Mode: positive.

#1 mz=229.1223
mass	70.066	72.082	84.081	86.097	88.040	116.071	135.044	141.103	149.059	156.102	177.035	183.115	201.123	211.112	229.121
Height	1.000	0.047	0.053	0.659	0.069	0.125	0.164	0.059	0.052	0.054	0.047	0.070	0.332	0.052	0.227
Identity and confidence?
Small ions: 86.097 C5H12N+, 84.081 C5H10N+, 70.066 C4H8N+. Often a marker: 86.097 (leucine or isoleucine immonium), 70.066 (proline immonium); isomers are possible. No formula scored well. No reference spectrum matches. tR 3.0 min.

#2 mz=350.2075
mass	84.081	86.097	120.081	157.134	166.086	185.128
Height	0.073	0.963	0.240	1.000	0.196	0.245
ann	C5H10N+	C5H12N+	C8H10N+	C8H17N2O+ loss of C10H11NO3	C9H12NO2+ loss of C9H16N2O2	C9H17N2O2+ loss of C9H11NO2
What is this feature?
Ion C18H28N3O4+, likely [M+H]+ of C18H27N3O4; structure open. Likely class: Polypeptides. tR 3.0 min.
Structure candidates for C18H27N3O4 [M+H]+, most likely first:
- Ala-Ile-Phe, CCC(C)C(NC(=O)C(C)N)C(=O)NC(Cc1ccccc1)C(=O)O: 0.08
- Leu-Ala-Phe, CC(C)CC(N)C(=O)NC(C)C(=O)NC(Cc1ccccc1)C(=O)O: 0.05
- other: 0.87

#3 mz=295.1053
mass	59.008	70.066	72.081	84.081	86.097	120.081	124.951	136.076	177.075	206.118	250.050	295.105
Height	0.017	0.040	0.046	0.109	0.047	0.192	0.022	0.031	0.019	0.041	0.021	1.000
ann	-	C4H8N+	C4H10N+	C5H10N+	C5H12N+	C8H10N+ loss of C7H6NNaO3	-	C8H10NO+ loss of C7H6NNaO2	-	-	-	C15H16N2NaO3+ (precursor)
What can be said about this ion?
Ion C15H16N2NaO3+, likely [M+Na]+ of C15H16N2O3; structure open. This ion alone may not settle the call. tR 3.0 min.

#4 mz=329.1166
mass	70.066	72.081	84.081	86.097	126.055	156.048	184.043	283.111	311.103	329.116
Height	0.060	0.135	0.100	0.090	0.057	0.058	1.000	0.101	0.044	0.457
ann	C4H8N+	C4H10N+	C5H10N+	C5H12N+	C6H8NO2+	C7H10NOS+ loss of C7H11NO4	C8H10NO2S+ loss of C6H11NO3	C13H19N2O3S+ loss of CH2O2	-	C14H21N2O5S+ (precursor)
Best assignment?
Best ion formula, uncertain: C14H21N2O5S+. tR 3.1 min.

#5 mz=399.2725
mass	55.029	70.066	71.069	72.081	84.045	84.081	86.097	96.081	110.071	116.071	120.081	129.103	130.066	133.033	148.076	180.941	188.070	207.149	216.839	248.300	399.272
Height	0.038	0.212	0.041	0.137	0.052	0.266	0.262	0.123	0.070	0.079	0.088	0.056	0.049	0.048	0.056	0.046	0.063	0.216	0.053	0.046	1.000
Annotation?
Small ions: 130.066 C9H8N+, 129.103 C6H13N2O+, 120.081 C8H10N+, 116.071 C5H10NO2+, 110.071 C5H8N3+, 96.081 C6H10N+, 86.097 C5H12N+, 84.081 C5H10N+, 84.045 C4H6NO+, 72.081 C4H10N+, 70.066 C4H8N+, 55.029 C2H3N2+. Often a marker: 130.066 (indole methylene), 120.081 (phenylalanine immonium), 110.071 (histidine immonium); isomers are possible. No formula scored well. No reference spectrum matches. tR 3.1 min.

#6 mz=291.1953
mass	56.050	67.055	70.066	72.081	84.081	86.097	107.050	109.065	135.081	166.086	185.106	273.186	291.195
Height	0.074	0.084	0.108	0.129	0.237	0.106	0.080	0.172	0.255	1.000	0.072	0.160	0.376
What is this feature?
Mass differences fit H2O to 273.186. Small ions: 109.065 C7H9O+, 107.050 C7H7O+, 86.097 C5H12N+, 84.081 C5H10N+, 72.081 C4H10N+, 70.066 C4H8N+, 67.055 C5H7+, 56.050 C3H6N+. Often a marker: 84.081 (lysine or pipecolate immonium); isomers are possible. No formula scored well. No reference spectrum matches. tR 3.1 min.

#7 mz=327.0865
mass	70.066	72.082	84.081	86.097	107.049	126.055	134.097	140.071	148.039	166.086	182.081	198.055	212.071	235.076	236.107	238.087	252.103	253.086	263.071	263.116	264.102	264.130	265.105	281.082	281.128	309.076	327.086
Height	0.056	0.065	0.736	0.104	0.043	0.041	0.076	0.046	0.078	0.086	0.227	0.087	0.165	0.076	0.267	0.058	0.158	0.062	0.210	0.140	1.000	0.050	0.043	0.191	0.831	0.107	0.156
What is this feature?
Reads as metal adduct ion. tR 3.1 min.

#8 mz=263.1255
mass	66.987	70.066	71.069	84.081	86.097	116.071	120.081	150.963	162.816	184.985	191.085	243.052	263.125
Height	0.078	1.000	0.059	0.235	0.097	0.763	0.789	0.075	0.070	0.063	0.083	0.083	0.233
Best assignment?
Small ions: 120.081 C8H10N+, 116.071 C5H10NO2+, 86.097 C5H12N+, 84.081 C5H10N+, 70.066 C4H8N+. Often a marker: 120.081 (phenylalanine immonium), 84.081 (lysine or pipecolate immonium), 70.066 (proline immonium); isomers are possible. No formula scored well. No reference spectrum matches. tR 3.1 min.

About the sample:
Species: Rattus norvegicus
MS platform: Q Exactive
Study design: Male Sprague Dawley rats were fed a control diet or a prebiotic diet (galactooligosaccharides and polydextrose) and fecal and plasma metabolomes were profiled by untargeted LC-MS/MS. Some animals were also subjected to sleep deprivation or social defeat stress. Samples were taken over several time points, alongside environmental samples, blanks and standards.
Sample: material: feces; strain: Sprague Dawley; treatment: prebiotic diet (GOS and polydextrose); latitude and longitude as deposited: 42.06 N, 87.67 W; time: time point 1; extract: methanol-water methanol-water (1:1); method: C18 reverse phase, positive mode, Q Exactive
Dataset: ONR Primary - Stool and Plasma
Accession: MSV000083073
